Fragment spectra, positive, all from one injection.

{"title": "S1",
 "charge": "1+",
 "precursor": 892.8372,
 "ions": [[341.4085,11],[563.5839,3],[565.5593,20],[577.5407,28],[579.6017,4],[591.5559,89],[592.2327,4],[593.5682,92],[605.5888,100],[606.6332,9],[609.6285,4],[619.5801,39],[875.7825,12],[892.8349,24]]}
Best ion formula, uncertain: C56H110NO6+. Retention 1731 s.

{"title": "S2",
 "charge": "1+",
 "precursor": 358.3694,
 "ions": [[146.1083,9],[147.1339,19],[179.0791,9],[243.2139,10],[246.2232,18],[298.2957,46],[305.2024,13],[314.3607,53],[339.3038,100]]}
Best ion formula, uncertain: C22H48NO2+. Retention 1734 s.

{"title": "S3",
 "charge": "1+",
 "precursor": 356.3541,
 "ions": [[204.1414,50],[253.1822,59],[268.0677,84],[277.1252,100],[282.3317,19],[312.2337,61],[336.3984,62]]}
Composition C22H46NO2+; not identified further. Retention 1739 s.

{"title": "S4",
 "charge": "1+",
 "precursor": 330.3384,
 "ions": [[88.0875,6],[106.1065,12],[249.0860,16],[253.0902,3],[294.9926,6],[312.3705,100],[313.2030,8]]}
Best ion formula, uncertain: C20H44NO2+. Some main peaks are unassigned, so the spectrum may be mixed. Retention 1739 s.

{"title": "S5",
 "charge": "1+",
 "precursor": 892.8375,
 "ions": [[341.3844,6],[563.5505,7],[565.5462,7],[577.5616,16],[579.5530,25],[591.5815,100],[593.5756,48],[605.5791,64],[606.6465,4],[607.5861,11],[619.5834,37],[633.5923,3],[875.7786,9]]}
Best ion formula, uncertain: C56H110NO6+. Retention 1739 s.

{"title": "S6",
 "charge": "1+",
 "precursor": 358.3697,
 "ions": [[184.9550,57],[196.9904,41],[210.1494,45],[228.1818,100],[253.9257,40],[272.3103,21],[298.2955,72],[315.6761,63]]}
Best ion formula, uncertain: C22H48NO2+. Retention 1742 s.

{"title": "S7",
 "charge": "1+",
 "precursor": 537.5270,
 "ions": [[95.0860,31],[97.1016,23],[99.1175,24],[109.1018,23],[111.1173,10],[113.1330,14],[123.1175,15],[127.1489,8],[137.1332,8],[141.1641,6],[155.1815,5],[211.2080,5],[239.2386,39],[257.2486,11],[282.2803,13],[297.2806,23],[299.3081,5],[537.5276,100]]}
Candidate ion formulas, none certain: C35H69O3+ (74% of fragment height). If right, neutral C35H68O3, [M+H]+. Under C35H69O3+: main product ions: 297.2806 C19H37O2+, 257.2486 C16H33O2+, 239.2386 C16H31O+, 141.1641 C10H21+, 137.1332 C10H17+, 127.1489 C9H19+, 123.1175 C9H15+, 113.1330 C8H17+, 111.1173 C8H15+, 109.1018 C8H13+, 99.1175 C7H15+, 97.1016 C7H13+, 95.0860 C7H11+. Retention 1743 s.

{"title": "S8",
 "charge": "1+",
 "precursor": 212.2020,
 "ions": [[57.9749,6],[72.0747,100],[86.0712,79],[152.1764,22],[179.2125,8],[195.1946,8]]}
Best ion formula, uncertain: C13H26NO+. This scan alone may not settle the call. Some main peaks are unassigned, so the spectrum may be mixed. Retention 1745 s.

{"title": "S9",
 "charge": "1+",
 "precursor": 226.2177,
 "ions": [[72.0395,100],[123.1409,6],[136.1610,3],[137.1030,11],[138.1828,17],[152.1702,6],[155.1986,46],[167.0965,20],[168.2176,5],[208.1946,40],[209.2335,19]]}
Best ion formula, uncertain: C14H28NO+. This scan alone may not settle the call. Some main peaks are unassigned, so the spectrum may be mixed. Retention 1746 s.

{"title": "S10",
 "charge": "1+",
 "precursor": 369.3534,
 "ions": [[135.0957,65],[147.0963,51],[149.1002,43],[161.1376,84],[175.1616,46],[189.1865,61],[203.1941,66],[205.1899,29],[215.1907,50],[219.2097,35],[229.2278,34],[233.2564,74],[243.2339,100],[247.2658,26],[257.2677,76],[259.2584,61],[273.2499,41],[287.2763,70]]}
Composition C27H45+; not identified further. This scan alone may not settle the call. Some main peaks are unassigned, so the spectrum may be mixed. Retention 1747 s.

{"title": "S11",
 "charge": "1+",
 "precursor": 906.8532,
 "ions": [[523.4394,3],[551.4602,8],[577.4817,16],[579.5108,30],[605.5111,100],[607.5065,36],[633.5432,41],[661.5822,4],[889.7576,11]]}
Composition C57H112NO6+; not identified further. This scan alone may not settle the call. Some main peaks are unassigned, so the spectrum may be mixed. Retention 1748 s.

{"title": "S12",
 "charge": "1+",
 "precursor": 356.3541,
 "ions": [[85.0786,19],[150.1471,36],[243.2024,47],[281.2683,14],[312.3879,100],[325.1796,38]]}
Composition C22H46NO2+; not identified further. Retention 1749 s.

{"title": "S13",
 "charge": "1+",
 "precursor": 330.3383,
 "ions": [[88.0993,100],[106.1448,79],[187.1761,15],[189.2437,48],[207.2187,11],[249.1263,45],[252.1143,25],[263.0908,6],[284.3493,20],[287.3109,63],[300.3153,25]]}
Best ion formula, uncertain: C20H44NO2+. Some main peaks are unassigned, so the spectrum may be mixed. Retention 1749 s.

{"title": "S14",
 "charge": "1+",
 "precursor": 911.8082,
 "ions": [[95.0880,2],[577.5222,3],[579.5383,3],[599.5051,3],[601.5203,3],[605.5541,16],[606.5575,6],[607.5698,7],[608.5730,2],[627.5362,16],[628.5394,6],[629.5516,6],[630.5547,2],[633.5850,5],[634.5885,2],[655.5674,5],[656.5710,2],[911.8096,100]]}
C57H108NaO6+; most likely C57H108O6 as [M+Na]+. No structure assigned. Class: Glycerolipids. Retention 1749 s.
Assigned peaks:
- 577.5222: C37H69O4+
- 579.5383: C37H71O4+
- 599.5051: C37H68NaO4+
- 601.5203: C37H70NaO4+
- 605.5541: C39H73O4+
- 607.5698: C39H75O4+
- 627.5362: C39H72NaO4+
- 629.5516: C39H74NaO4+
- 633.5850: C41H77O4+
- 655.5674: C41H76NaO4+
- 911.8096: C57H108NaO6+ (precursor)

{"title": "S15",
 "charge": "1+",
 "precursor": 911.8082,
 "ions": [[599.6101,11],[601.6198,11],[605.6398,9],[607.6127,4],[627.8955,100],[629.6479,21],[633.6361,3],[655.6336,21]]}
Composition C57H108NaO6+; not identified further. This scan alone may not settle the call. Retention 1749 s.

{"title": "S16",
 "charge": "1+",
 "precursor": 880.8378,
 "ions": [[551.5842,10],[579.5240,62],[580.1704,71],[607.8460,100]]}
Best ion formula, uncertain: C55H110NO6+. Some main peaks are unassigned, so the spectrum may be mixed. Retention 1750 s.

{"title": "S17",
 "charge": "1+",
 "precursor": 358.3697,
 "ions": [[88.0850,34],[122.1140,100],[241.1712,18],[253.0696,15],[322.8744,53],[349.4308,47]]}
Best ion formula, uncertain: C22H48NO2+. Retention 1752 s.

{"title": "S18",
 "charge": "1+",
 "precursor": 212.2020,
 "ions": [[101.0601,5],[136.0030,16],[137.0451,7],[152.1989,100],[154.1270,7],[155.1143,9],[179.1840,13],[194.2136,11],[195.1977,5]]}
Best ion formula, uncertain: C13H26NO+. Some main peaks are unassigned, so the spectrum may be mixed. Retention 1755 s.

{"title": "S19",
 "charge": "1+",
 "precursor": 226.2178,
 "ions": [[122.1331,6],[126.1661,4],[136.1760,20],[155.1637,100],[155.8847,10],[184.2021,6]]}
Best ion formula, uncertain: C14H28NO+. This scan alone may not settle the call. Some main peaks are unassigned, so the spectrum may be mixed. Retention 1755 s.

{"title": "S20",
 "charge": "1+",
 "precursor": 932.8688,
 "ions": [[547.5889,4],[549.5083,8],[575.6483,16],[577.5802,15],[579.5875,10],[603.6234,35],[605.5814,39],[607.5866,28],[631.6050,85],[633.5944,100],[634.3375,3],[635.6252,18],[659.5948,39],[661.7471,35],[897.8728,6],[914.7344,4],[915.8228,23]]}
Composition C59H114NO6+; not identified further. Retention 1756 s.

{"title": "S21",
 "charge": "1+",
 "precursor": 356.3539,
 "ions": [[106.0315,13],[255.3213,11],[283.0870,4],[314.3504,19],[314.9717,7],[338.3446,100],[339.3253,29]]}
C22H46NO2+; most likely C22H45NO2 as [M+H]+. No structure assigned. Retention 1757 s.
Chance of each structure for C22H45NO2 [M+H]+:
- Arachidoyl Ethanolamide, CCCCCCCCCCCCCCCCCCCC(=O)NCCO (12%)
- something else (88%)
Assigned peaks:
- 338.3446: C22H44NO+ (H2O lost)

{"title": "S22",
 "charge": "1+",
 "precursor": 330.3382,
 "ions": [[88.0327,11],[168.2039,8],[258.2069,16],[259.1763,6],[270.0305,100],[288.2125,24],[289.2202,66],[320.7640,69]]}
C20H44NO2+; most likely C20H40O2 as [M+NH4]+. No structure assigned. Some main peaks are unassigned, so the spectrum may be mixed. Retention 1757 s.

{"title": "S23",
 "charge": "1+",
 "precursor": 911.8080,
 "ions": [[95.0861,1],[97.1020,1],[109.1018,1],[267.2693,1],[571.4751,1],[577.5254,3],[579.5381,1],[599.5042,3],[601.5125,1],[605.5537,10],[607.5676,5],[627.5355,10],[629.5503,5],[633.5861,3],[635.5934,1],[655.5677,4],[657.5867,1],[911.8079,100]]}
C57H108NaO6+; most likely C57H108O6 as [M+Na]+. No structure assigned. Class: Glycerolipids. Retention 1758 s.
Assigned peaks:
- 95.0861: C7H11+
- 97.1020: C7H13+
- 109.1018: C8H13+
- 267.2693: C18H35O+
- 579.5381: C37H71O4+
- 599.5042: C37H68NaO4+
- 605.5537: C39H73O4+
- 627.5355: C39H72NaO4+
- 629.5503: C39H74NaO4+
- 633.5861: C41H77O4+
- 655.5677: C41H76NaO4+
- 657.5867: C43H77O4+
- 911.8079: C57H108NaO6+ (precursor)

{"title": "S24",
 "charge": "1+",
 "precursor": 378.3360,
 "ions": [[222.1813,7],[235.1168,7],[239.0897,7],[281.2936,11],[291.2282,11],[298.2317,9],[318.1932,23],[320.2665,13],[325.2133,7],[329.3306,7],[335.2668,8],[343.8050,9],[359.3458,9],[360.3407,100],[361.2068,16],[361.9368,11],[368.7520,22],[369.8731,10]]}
Composition C22H45NNaO2+; not identified further. This ion alone may not settle the call. Some main peaks are unassigned, so the spectrum may be mixed. Retention 1760 s.

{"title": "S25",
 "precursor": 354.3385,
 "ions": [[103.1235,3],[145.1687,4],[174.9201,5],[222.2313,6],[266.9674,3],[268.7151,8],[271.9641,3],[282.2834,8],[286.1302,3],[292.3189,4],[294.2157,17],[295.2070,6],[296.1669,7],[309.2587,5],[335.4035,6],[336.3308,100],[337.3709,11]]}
Best ion formula, uncertain: C22H44NO2+. Retention 1761 s.

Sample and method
Source: Homo sapiens
MS platform: LTQ Orbitrap Velos
Sample: strain: HEK293T; treatment: viral protein NSP11 plasmid; material: cells; time: 48 h
Title: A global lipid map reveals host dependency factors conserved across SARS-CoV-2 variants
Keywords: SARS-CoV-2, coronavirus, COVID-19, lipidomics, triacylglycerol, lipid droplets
